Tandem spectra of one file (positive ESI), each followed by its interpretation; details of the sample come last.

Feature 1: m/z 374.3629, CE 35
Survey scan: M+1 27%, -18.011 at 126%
strong (>30%): 312.3275 [C20H42NO+ (C2H6O2 lost)] 374.3645 [C22H48NO3+ precursor]
medium (5-30%): 70.0655 [C4H8N+] 88.0760 [C4H10NO+] 102.0919 [C5H12NO+] 112.8958 114.8932 243.2146
weak (<5%): 51.0034 97.0840 188.0312 225.8569
Identity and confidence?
Tentative composition C22H48NO3+. This ion alone may not settle the call. RT = 1.5 min

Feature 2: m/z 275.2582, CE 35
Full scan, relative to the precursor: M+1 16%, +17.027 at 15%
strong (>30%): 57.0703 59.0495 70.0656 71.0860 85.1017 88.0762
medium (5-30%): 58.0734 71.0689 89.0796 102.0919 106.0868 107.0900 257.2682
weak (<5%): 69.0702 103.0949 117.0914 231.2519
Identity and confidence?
Unassigned. RT = 1.5 min

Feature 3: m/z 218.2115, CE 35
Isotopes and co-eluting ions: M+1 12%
strong (>30%): 218.2122 [C12H28NO2+ precursor]
medium (5-30%): 57.0702 [C4H9+] 70.0655 [C4H8N+] 88.0761 [C4H10NO+] 102.0918 [C5H12NO+] 106.0867 [C4H12NO2+] 200.2015 [C12H26NO+ (H2O lost)]
weak (<5%): 53.0365 59.0745 68.0222 71.0859 [C5H11+] 126.0917 136.9407 174.1852 [C10H24NO+ (C2H4O lost)]
What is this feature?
Tentatively 2-[2-hydroxyethyl(octyl)amino]ethanol, CCCCCCCCN(CCO)CCO (C12H27NO2, [M+H]+). Class: Organonitrogen compounds. RT = 1.5 min.
Structure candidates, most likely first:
0.60 2-[2-hydroxyethyl(octyl)amino]ethanol, CCCCCCCCN(CCO)CCO as [M+H]+
0.07 Dodecanoic acid, CCCCCCCCCCCC(=O)O as [M+NH4]+
0.33 not listed

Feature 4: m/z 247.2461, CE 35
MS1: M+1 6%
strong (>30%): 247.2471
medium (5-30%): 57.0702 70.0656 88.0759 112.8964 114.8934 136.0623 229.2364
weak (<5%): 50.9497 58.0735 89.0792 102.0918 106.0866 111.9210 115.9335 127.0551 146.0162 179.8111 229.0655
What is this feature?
Composition C14H32NO2+; not identified further. What was isolated is the M+1 isotope of that ion. RT = 1.5 min

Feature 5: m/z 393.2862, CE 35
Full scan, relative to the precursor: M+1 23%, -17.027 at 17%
strong (>30%): 376.2609 [C21H34N3O3+ (NH3 lost)]
medium (5-30%): 209.1292 [C11H17N2O2+] 302.1874
weak (<5%): 57.0702 112.8962 275.1764 [C16H23N2O2+] 292.2032 293.1872 [C16H25N2O3+]
What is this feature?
Tentatively CC(C)(C)C(=O)Nc1cc(NC(=O)C(C)(C)C)cc(NC(=O)C(C)(C)C)c1 (C21H33N3O3, [M+NH4]+). Class: Benzene and substituted derivatives. RT = 1.5 min.
Structure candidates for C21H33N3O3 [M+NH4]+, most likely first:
0.66 CC(C)(C)C(=O)Nc1cc(NC(=O)C(C)(C)C)cc(NC(=O)C(C)(C)C)c1
0.05 N-[3,5-bis(2-methylbutanoylamino)phenyl]-2-methylbutanamide, CCC(C)C(=O)Nc1cc(NC(=O)C(C)CC)cc(NC(=O)C(C)CC)c1
0.29 not listed

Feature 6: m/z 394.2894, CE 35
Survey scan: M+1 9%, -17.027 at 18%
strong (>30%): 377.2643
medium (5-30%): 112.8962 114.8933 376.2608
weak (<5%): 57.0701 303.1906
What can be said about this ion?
Tentative composition C21H37N4O3+. What was isolated is the M+1 isotope of that ion. RT = 1.6 min

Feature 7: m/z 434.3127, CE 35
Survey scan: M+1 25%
strong (>30%): 59.0607 [C2H7N2+]
medium (5-30%): 112.8962 119.0859 [C9H11+] 120.0892
weak (<5%): 51.9663 168.1473 218.1265 379.7120
Identity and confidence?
Tentative composition C23H40N5O3+. This ion alone may not settle the call. RT = 1.6 min

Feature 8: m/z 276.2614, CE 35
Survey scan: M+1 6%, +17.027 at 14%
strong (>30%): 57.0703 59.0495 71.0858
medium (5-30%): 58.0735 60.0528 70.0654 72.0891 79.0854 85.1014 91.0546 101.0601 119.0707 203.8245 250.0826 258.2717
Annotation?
No annotation. RT = 1.6 min

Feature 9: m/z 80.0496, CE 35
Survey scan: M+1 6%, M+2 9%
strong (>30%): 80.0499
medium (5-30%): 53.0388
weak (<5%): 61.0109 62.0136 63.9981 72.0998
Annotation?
Composition C5H6N+; not identified further. RT = 1.6 min

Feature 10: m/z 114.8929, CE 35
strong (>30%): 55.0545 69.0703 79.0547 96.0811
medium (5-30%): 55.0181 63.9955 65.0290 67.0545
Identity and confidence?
Not annotated. RT = 1.6 min

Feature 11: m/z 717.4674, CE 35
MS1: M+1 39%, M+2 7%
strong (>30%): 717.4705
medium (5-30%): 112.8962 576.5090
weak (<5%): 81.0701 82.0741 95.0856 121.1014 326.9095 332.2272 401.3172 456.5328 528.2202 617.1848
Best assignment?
Tentative composition C36H66KN6O6+. This ion alone may not settle the call. RT = 1.6 min

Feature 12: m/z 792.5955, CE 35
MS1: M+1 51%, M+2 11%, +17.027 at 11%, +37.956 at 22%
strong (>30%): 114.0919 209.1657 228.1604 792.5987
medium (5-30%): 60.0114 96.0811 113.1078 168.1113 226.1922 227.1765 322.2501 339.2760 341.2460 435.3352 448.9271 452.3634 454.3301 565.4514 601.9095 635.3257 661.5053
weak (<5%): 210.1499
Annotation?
No annotation. RT = 1.6 min

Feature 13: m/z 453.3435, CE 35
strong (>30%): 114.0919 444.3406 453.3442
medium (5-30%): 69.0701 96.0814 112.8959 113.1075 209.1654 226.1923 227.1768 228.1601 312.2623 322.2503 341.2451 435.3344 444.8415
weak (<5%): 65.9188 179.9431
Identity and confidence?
Likely multiply charged ion. This ion alone may not settle the call. The spectrum may be mixed. RT = 1.6 min

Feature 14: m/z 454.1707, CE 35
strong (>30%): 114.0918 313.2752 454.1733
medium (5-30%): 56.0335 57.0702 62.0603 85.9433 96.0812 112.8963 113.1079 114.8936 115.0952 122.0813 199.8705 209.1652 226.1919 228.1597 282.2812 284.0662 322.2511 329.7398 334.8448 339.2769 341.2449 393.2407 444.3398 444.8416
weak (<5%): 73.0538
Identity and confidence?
No confident match or formula. The spectrum may be mixed. RT = 1.6 min

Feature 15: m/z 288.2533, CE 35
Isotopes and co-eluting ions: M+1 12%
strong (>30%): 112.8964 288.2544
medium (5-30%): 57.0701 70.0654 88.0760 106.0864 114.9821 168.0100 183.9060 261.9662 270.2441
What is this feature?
Composition C16H34NO3+; not identified further. RT = 1.6 min

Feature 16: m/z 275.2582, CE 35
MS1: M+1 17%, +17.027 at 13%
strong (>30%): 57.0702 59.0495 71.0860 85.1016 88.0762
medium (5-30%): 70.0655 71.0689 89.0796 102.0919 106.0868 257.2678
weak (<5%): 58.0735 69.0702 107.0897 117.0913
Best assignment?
No confident match or formula. RT = 1.6 min

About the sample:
Source: Vibrio cholerae
MS platform: Thermo Fusion Orbitrap
Run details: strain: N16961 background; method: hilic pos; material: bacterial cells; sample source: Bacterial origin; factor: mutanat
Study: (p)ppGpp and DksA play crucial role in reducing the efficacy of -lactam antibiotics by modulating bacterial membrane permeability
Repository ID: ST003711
